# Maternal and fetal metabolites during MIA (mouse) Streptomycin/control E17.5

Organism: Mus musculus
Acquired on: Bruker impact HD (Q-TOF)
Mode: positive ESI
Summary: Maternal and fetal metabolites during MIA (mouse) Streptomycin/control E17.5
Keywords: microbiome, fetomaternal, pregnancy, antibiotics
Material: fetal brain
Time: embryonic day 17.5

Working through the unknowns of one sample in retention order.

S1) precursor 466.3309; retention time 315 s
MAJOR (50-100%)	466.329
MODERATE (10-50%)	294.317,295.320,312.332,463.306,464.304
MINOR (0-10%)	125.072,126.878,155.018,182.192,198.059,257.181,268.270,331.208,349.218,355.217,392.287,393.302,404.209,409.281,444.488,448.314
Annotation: Ion formula C23H49NO6P+; adduct and structure open.

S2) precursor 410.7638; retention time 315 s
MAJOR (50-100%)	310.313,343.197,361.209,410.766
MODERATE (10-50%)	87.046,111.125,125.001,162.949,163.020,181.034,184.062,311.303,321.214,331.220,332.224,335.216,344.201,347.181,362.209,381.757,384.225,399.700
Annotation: No annotation.

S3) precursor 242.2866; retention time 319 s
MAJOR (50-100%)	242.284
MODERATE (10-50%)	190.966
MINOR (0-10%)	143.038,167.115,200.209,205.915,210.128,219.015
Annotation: Tentative composition C16H36N+. This scan alone may not settle the call.

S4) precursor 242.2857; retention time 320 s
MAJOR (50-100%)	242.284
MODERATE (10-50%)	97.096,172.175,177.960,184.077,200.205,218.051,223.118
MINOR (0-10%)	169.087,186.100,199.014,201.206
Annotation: Ion formula C16H36N+; adduct and structure open. This scan alone may not settle the call.

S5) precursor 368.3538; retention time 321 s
MAJOR (50-100%)	309.281 [C20H37O2+ (loss of C3H9N)],368.357 [precursor]
MODERATE (10-50%)	337.237
MINOR (0-10%)	81.071 [C6H9+],86.060 [C4H8NO+],145.106,187.009,188.054,191.105,205.031,241.160,255.169,273.192,301.220,303.690,310.281,311.290,319.231,338.154,352.288
Annotation: Tentative composition C23H46NO2+. Confidence 0.54.

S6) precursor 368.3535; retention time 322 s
MAJOR (50-100%)	309.280 [C20H37O2+ (loss of C3H9N)],368.353 [precursor]
MODERATE (10-50%)	310.284
MINOR (0-10%)	106.052,123.060,157.100,291.197,313.198,366.310
Annotation: Tentative composition C23H46NO2+. This scan alone may not settle the call. Confidence 0.79.

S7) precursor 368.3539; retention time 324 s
MAJOR (50-100%)	309.283 [C20H37O2+ (loss of C3H9N)],368.353 [precursor]
MODERATE (10-50%)	310.290
MINOR (0-10%)	88.041 [C3H6NO2+],106.049,140.061,145.102 [C11H13+],171.119,237.154,308.247,335.160,337.238,349.006
Annotation: Tentative composition C23H46NO2+. Confidence 0.56.

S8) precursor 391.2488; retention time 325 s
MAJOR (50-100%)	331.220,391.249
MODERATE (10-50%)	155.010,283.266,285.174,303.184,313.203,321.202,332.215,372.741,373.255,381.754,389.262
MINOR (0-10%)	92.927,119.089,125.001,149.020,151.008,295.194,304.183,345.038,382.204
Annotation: Mass differences fit C6H6 to 313.203.

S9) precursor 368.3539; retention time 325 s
MAJOR (50-100%)	309.281 [C20H37O2+ (loss of C3H9N)],368.353 [precursor]
MODERATE (10-50%)	310.286
MINOR (0-10%)	83.085,87.045 [C4H7O2+],106.050,131.085,135.054,201.132,237.143,265.257 [C18H33O+],273.173,303.184,307.005,312.124,323.215,331.221,339.237,349.158,366.222,366.263
Annotation: Tentative composition C23H46NO2+. Confidence 0.58.

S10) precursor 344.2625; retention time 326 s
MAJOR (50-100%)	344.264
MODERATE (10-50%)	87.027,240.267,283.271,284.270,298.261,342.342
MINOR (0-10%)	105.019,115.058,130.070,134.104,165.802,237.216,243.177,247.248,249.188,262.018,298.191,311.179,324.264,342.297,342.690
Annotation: Mass differences fit CH2O2 to 298.261. Fragments with one fitting formula: 105.019 C3H5O4+.

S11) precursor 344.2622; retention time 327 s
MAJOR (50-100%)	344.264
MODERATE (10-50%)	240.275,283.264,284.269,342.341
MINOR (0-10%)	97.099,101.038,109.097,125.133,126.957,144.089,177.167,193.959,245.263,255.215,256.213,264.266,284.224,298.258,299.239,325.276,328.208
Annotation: Mass differences fit CH2O2 to 298.258. Fragments with one fitting formula: 125.133 C9H17+.

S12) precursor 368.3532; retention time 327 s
MAJOR (50-100%)	309.282 [C20H37O2+ (loss of C3H9N)],368.359 [precursor]
MODERATE (10-50%)	131.092,310.283,311.281
MINOR (0-10%)	106.029,106.051,128.967,132.012,135.115,156.986,183.115,193.102,213.172,230.965,250.251,251.042,273.180,288.970,307.265,329.203,344.851
Annotation: Tentative composition C23H46NO2+. Confidence 0.79.

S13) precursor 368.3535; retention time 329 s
MAJOR (50-100%)	309.281 [C20H37O2+ (loss of C3H9N)],368.354 [precursor]
MINOR (0-10%)	83.088,86.095,108.894,125.096 [C8H13O+],147.012,173.133 [C13H17+],185.082,204.094,205.958,207.073,210.978,244.826,279.795,310.086,310.281,315.189,352.272
Annotation: Tentative composition C23H46NO2+. Confidence 0.75.

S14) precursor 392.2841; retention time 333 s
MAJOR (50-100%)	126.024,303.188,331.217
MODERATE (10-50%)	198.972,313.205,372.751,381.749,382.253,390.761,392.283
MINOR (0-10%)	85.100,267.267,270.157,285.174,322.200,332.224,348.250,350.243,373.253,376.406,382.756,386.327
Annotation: Tentative composition C20H42NO4S+.

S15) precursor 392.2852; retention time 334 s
MAJOR (50-100%)	126.023 [C2H8NO3S+],303.186,331.218,392.285 [precursor]
MODERATE (10-50%)	285.179,304.189,313.210,321.199,332.225 [C17H34NO3S+ (loss of C3H8O)],349.227,372.740,373.745,381.759,382.254
MINOR (0-10%)	123.105,163.012,181.038,372.928,373.064,381.670,382.770,390.756
Annotation: Tentatively Tau-C18:0, CCCCCCCCCCCCCCCCCC(=O)NCCS(=O)(=O)O or a related isomer (C20H41NO4S, [M+H]+). Class: Fatty Acyls. This scan alone may not settle the call. Confidence 0.68.
Candidates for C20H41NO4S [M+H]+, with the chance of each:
Tau-C18:0, CCCCCCCCCCCCCCCCCC(=O)NCCS(=O)(=O)O 0.46
none of these 0.54

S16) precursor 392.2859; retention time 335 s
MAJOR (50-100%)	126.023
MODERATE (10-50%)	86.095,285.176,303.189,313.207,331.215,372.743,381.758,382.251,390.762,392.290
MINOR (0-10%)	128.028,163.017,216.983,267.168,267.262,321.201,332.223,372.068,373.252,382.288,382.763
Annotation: Ion formula C20H42NO4S+; adduct and structure open. This scan alone may not settle the call.

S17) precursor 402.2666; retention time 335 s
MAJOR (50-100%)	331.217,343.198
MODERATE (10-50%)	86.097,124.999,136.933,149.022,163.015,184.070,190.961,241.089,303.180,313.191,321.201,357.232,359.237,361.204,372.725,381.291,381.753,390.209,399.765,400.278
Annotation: Mass differences fit C3H9N to 343.198. Fragments with one fitting formula: 86.097 C5H12N+.

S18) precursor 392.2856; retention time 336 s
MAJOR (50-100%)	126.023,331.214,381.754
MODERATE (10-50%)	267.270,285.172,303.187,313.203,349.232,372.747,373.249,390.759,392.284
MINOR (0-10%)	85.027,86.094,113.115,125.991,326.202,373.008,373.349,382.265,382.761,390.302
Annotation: Ion formula C20H42NO4S+; adduct and structure open. This scan alone may not settle the call.

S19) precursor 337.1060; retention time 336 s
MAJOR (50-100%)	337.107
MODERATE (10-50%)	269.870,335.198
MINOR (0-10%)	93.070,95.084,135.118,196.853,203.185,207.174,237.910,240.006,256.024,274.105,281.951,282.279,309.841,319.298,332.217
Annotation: Tentative composition C18H18NaO5+. The call may need more than this one scan.

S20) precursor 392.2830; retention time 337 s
MAJOR (50-100%)	126.022 [C2H8NO3S+],303.189
MODERATE (10-50%)	85.102 [C6H13+],163.018,304.191,331.215,372.748,381.751,382.250,392.278
MINOR (0-10%)	83.094,125.000,128.020,254.137,267.103,267.270 [C18H35O+],268.270,285.166,300.727,313.215,332.224,376.254 [C19H38NO4S+ (loss of CH4)]
Annotation: Tentatively Tau-C18:0, CCCCCCCCCCCCCCCCCC(=O)NCCS(=O)(=O)O or a related isomer (C20H41NO4S, [M+H]+). Class: Fatty Acyls. Confidence 0.60.
Candidates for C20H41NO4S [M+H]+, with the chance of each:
Tau-C18:0, CCCCCCCCCCCCCCCCCC(=O)NCCS(=O)(=O)O 0.45
1-(octadecanoylamino)ethanesulfonic acid, CCCCCCCCCCCCCCCCCC(=O)NC(C)S(=O)(=O)O 0.04
none of these 0.51

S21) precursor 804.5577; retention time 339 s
MAJOR (50-100%)	184.075 [C5H15NO4P+],804.553 [precursor]
MODERATE (10-50%)	146.985 [C4H4O4P+],621.491,622.492,745.474
MINOR (0-10%)	137.135,185.081,313.273,450.290,478.336,526.334 [C28H49NO6P+],599.505 [C39H67O4+],623.496,674.592,746.471,756.010,801.552,801.690,802.053
Annotation: Ion C46H79NO8P+, likely [M+H]+ of C46H78NO8P; structure open. Confidence 0.83.

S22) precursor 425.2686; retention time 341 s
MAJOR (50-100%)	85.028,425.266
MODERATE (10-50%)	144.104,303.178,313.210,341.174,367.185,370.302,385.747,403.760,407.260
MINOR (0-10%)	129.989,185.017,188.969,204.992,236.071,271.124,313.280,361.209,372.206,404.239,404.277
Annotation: Tentative composition C25H38NaO4+. This ion alone may not settle the call.
